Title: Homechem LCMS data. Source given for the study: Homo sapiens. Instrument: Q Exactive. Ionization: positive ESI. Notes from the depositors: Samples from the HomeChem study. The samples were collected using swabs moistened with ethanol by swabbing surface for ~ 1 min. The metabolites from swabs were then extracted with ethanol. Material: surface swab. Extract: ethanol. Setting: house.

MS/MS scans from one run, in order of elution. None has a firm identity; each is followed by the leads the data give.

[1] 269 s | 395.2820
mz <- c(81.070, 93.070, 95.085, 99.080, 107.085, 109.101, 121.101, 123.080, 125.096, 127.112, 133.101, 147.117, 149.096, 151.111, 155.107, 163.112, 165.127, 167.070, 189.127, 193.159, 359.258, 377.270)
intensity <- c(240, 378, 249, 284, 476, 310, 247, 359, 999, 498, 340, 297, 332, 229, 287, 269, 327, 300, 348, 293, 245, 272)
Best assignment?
Small ions: 163.112 C11H15O+, 155.107 C9H15O2+, 149.096 C10H13O+, 147.117 C11H15+, 127.112 C8H15O+, 109.101 C8H13+, 107.085 C8H11+, 99.080 C6H11O+, 95.085 C7H11+, 93.070 C7H9+, 81.070 C6H9+. Tentative formulas, best first: C20H43O5S+, score 0.23; C22H40N2O2P+, score 0.11. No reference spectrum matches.

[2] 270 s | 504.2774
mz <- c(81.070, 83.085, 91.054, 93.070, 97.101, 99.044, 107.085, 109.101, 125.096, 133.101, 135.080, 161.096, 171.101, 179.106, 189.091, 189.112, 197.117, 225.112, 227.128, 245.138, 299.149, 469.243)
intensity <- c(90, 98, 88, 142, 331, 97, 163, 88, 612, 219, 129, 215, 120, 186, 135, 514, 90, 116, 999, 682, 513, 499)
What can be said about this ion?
Best ion formula, uncertain: C24H42NO10+. A better scan would help confirm this.
Fragment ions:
- 81.070 C6H9+
- 83.085 C6H11+
- 91.054 C7H7+
- 93.070 C7H9+
- 97.101 C7H13+
- 99.044 C5H7O2+
- 107.085 C8H11+
- 109.101 C8H13+
- 161.096 C11H13O+
- 171.101 C9H15O3+
- 179.106 C11H15O2+
- 189.091 C12H13O2+
- 189.112 C9H17O4+
- 197.117 C11H17O3+
- 225.112 C12H17O4+
- 227.128 C12H19O4+
- 245.138 C12H21O5+
- 299.149 C15H23O6+
- 469.243 C24H37O9+

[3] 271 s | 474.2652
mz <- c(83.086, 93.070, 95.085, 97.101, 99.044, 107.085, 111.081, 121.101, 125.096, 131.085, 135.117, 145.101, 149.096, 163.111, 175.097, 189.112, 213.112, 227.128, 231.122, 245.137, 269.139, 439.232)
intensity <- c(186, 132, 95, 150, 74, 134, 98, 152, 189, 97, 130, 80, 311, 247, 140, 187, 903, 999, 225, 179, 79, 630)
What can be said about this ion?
Small ions: 145.101 C11H13+, 135.117 C10H15+, 131.085 C10H11+, 111.081 C7H11O+, 107.085 C8H11+, 97.101 C7H13+, 95.085 C7H11+, 93.070 C7H9+, 83.086 C6H11+. No confident formula. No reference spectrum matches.

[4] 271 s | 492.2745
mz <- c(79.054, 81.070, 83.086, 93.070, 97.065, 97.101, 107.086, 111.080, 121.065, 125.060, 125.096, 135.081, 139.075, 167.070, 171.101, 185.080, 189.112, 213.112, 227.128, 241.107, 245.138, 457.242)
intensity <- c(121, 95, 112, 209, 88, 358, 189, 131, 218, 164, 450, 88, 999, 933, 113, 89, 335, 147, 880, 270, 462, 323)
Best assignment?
Tentative formulas, best first: C30H38NO5+, score 0.83. If C30H38NO5+: main product ions: 245.138 C12H21O5+, 241.107 C12H17O5+, 227.128 C12H19O4+, 213.112 C11H17O4+, 189.112 C9H17O4+, 185.080 C9H13O4+, 171.101 C9H15O3+, 167.070 C9H11O3+, 139.075 C8H11O2+, 125.060 C7H9O2+, 121.065 C8H9O+, 111.080 C7H11O+, 107.086 C8H11+, 97.101 C7H13+, 97.065 C6H9O+, 93.070 C7H9+, 83.086 C6H11+, 81.070 C6H9+, 79.054 C6H7+. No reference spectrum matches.

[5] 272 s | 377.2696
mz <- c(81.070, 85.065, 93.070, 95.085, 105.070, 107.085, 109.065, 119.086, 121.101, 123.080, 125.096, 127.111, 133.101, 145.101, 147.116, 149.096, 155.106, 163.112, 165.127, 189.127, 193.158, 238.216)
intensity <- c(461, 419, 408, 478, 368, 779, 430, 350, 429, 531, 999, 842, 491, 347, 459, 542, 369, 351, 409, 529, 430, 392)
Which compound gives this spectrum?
Tentative formulas, best first: C23H37O4+, score 0.89. If C23H37O4+: fragments: 193.158 C13H21O+, 189.127 C13H17O+, 165.127 C11H17O+, 163.112 C11H15O+, 155.106 C9H15O2+, 149.096 C10H13O+, 147.116 C11H15+, 145.101 C11H13+, 127.111 C8H15O+, 119.086 C9H11+, 109.065 C7H9O+, 107.085 C8H11+, 105.070 C8H9+, 95.085 C7H11+, 93.070 C7H9+, 85.065 C5H9O+, 81.070 C6H9+. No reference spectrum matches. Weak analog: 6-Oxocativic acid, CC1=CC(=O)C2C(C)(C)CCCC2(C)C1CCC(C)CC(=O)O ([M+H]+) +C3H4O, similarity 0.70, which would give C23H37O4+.

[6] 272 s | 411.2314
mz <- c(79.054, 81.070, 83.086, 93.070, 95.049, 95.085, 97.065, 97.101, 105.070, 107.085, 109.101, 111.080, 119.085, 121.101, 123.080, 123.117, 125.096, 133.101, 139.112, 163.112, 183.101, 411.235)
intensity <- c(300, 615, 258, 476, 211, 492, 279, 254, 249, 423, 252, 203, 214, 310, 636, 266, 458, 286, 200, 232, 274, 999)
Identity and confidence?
Tentative formulas, best first: C29H31O2+, score 0.68; C21H35N2O4S+, score 0.26. If C29H31O2+: main product ions: 163.112 C11H15O+, 139.112 C9H15O+, 123.117 C9H15+, 119.085 C9H11+, 111.080 C7H11O+, 109.101 C8H13+, 107.085 C8H11+, 105.070 C8H9+, 97.101 C7H13+, 97.065 C6H9O+, 95.085 C7H11+, 95.049 C6H7O+, 93.070 C7H9+, 83.086 C6H11+, 81.070 C6H9+, 79.054 C6H7+. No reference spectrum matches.

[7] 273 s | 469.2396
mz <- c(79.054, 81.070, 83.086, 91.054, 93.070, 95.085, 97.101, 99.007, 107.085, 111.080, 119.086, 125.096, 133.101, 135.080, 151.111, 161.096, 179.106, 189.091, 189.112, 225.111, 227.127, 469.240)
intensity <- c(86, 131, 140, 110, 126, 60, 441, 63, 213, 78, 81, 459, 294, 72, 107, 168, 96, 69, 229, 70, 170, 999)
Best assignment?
Best ion formula, uncertain: C22H38NaO9+.
Fragment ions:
- 79.054 C6H7+
- 81.070 C6H9+
- 83.086 C6H11+
- 91.054 C7H7+
- 93.070 C7H9+
- 95.085 C7H11+
- 97.101 C7H13+
- 99.007 C4H3O3+
- 107.085 C8H11+
- 111.080 C7H11O+
- 119.086 C9H11+
- 151.111 C10H15O+
- 161.096 C11H13O+
- 179.106 C11H15O2+
- 189.091 C12H13O2+
- 189.112 C9H17O4+
- 225.111 C10H18NaO4+
- 227.127 C12H19O4+
- 469.240 C22H38NaO9+ precursor

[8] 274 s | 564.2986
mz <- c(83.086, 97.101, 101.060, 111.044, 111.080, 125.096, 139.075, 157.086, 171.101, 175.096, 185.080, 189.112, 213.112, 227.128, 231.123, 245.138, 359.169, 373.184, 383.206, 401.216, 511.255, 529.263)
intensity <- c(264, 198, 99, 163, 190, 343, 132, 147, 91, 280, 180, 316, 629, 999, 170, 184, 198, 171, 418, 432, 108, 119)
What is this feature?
C26H46NO12+; most likely C26H42O12 as [M+NH4]+. No structure assigned. A better scan would help confirm this.
Candidates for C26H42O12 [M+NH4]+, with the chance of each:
- O=C(O)CCCCC(=O)OCCCCOC(=O)CCCCC(=O)OCCCCOC(=O)CCCCC(=O)O (in silico): 0.14
- other: 0.86
Fragment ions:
- 83.086 C6H11+
- 97.101 C7H13+
- 101.060 C5H9O2+
- 111.044 C6H7O2+
- 111.080 C7H11O+
- 139.075 C8H11O2+
- 157.086 C8H13O3+
- 171.101 C9H15O3+
- 175.096 C8H15O4+
- 185.080 C9H13O4+
- 189.112 C9H17O4+
- 213.112 C11H17O4+
- 227.128 C12H19O4+
- 231.123 C11H19O5+
- 245.138 C12H21O5+
- 359.169 C17H27O8+
- 373.184 C18H29O8+
- 383.206 C20H31O7+
- 401.216 C20H33O8+
- 511.255 C26H39O10+
- 529.263 C26H41O11+
